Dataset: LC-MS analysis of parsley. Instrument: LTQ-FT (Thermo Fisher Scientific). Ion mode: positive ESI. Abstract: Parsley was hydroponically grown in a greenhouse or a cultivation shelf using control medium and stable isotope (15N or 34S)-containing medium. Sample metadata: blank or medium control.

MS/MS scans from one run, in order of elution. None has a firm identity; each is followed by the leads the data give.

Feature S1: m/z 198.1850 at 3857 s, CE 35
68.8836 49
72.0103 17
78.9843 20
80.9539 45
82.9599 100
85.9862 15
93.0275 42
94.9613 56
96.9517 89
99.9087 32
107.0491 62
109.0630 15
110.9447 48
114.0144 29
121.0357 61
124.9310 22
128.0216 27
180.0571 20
Tentative composition C12H24NO+. Some main peaks are unassigned, so the spectrum may be mixed.

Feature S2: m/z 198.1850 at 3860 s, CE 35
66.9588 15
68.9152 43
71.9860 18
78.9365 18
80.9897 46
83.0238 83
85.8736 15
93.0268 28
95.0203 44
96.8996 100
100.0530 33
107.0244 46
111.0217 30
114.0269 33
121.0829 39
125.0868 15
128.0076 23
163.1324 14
Tentative composition C12H24NO+. Some main peaks are unassigned, so the spectrum may be mixed.

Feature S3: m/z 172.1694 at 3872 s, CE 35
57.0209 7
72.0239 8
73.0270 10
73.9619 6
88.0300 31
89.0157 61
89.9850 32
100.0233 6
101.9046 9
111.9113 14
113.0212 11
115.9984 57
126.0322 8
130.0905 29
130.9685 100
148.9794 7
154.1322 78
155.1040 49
Tentative composition C10H22NO+. Some main peaks are unassigned, so the spectrum may be mixed. The spectrum may be mixed.

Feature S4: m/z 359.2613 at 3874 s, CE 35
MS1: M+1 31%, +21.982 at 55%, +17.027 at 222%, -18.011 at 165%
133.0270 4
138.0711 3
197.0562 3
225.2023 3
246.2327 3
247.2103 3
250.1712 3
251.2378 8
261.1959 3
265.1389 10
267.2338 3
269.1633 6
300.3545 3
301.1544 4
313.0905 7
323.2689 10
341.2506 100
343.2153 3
Losses from the precursor: H2O to 341.2506. Formula candidates: C20H39O3S+ 0.10.

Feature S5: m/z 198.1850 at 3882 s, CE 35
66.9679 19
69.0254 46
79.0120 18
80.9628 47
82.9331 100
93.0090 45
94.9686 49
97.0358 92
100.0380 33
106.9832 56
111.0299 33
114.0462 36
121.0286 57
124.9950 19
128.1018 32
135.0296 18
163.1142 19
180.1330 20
Tentative composition C12H24NO+. Some main peaks are unassigned, so the spectrum may be mixed.

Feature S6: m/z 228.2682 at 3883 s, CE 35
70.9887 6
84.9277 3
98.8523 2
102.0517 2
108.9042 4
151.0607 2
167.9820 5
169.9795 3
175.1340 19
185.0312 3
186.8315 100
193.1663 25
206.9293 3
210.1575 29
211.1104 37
Tentative composition C15H34N+. This scan alone may not settle the call. Some main peaks are unassigned, so the spectrum may be mixed.

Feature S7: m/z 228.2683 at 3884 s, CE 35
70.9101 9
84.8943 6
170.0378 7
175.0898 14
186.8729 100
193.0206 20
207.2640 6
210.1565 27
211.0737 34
Tentative composition C15H34N+. Some main peaks are unassigned, so the spectrum may be mixed.

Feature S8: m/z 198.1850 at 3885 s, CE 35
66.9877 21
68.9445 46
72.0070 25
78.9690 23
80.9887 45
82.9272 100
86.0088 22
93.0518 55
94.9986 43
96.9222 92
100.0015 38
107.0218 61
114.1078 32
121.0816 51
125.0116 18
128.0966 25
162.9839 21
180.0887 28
Tentative composition C12H24NO+. Some main peaks are unassigned, so the spectrum may be mixed.

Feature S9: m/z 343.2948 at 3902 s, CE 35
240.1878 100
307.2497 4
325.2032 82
Tentative composition C19H39N2O3+. This scan alone may not settle the call. Some main peaks are unassigned, so the spectrum may be mixed. The spectrum may be mixed.

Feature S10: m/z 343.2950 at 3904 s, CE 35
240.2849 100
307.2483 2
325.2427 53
Tentative composition C19H39N2O3+. This scan alone may not settle the call. Some main peaks are unassigned, so the spectrum may be mixed. The spectrum may be mixed.

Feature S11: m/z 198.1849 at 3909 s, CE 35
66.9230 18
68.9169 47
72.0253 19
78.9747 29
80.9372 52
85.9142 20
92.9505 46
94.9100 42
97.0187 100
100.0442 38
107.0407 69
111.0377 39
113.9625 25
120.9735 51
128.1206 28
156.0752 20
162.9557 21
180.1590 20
Tentative composition C12H24NO+. This scan alone may not settle the call. Some main peaks are unassigned, so the spectrum may be mixed.

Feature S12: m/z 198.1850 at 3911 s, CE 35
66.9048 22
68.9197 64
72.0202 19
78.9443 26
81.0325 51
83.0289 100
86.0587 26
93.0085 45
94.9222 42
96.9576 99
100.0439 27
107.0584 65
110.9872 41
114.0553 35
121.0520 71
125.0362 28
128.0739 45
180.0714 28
Tentative composition C12H24NO+. This scan alone may not settle the call. Some main peaks are unassigned, so the spectrum may be mixed.

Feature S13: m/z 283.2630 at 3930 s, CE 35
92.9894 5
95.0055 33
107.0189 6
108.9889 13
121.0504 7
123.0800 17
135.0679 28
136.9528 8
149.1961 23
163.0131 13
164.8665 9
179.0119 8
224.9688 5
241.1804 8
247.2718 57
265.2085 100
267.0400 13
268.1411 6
Tentative composition C18H35O2+. Some main peaks are unassigned, so the spectrum may be mixed.

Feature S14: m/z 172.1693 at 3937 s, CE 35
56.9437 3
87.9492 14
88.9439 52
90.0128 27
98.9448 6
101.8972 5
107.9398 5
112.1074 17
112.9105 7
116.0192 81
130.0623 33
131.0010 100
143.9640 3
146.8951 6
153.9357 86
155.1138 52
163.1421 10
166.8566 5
Tentative composition C10H22NO+. This scan alone may not settle the call. Some main peaks are unassigned, so the spectrum may be mixed.

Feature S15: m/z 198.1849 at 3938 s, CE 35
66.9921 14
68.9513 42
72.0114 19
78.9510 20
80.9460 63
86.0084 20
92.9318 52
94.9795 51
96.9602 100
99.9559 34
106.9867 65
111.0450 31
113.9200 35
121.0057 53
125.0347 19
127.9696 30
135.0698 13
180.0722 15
Tentative composition C12H24NO+. Some main peaks are unassigned, so the spectrum may be mixed. The spectrum may be mixed.

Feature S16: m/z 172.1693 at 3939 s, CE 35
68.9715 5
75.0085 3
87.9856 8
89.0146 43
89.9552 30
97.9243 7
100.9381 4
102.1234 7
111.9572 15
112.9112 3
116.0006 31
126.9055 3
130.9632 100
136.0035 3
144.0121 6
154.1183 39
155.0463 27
Tentative composition C10H22NO+. This scan alone may not settle the call. Some main peaks are unassigned, so the spectrum may be mixed.

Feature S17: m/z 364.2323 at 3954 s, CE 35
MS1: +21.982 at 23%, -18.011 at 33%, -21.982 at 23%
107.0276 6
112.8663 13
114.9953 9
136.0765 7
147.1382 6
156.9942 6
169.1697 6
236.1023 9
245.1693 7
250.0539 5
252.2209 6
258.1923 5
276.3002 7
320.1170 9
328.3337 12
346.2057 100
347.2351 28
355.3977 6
Not annotated.

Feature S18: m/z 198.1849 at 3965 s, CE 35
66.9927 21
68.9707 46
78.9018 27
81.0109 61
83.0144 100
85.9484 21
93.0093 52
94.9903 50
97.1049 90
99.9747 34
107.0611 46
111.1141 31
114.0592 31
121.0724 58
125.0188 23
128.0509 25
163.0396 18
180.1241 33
Tentative composition C12H24NO+. Some main peaks are unassigned, so the spectrum may be mixed.

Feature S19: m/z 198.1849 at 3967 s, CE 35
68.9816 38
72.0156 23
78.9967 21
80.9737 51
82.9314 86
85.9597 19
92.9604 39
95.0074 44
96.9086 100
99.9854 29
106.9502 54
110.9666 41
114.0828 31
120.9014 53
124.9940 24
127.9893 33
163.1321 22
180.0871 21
Tentative composition C12H24NO+. Some main peaks are unassigned, so the spectrum may be mixed.

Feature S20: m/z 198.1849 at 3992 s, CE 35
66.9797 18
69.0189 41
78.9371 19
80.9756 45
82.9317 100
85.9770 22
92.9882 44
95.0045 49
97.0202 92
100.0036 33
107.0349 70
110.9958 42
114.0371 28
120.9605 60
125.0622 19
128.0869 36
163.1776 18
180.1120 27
Unassigned. The spectrum may be mixed.

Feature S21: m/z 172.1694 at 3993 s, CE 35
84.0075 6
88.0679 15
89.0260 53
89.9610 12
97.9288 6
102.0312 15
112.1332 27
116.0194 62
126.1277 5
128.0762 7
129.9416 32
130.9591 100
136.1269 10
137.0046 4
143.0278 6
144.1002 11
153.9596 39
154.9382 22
Tentative composition C10H22NO+. This scan alone may not settle the call. Some main peaks are unassigned, so the spectrum may be mixed. The spectrum may be mixed.

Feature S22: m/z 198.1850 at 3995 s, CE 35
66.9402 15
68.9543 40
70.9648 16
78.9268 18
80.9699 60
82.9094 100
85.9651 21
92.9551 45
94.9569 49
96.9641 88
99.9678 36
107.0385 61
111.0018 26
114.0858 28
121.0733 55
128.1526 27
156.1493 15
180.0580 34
Tentative composition C12H24NO+. Some main peaks are unassigned, so the spectrum may be mixed.

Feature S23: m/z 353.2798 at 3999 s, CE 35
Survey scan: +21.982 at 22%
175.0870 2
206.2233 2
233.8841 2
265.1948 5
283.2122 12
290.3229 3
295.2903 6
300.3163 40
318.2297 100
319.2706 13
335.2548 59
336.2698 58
Tentative composition C20H37N2O3+. Some main peaks are unassigned, so the spectrum may be mixed.

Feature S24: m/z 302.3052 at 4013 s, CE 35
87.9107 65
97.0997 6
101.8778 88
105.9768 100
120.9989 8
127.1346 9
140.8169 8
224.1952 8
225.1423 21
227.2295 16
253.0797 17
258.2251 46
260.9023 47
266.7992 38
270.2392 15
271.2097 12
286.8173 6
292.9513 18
Tentative composition C18H40NO2+. Some main peaks are unassigned, so the spectrum may be mixed.

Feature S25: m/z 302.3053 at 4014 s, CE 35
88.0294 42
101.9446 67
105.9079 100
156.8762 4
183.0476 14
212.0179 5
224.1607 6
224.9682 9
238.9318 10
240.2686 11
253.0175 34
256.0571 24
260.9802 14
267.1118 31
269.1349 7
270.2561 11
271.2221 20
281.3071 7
Tentative composition C18H40NO2+. Some main peaks are unassigned, so the spectrum may be mixed.
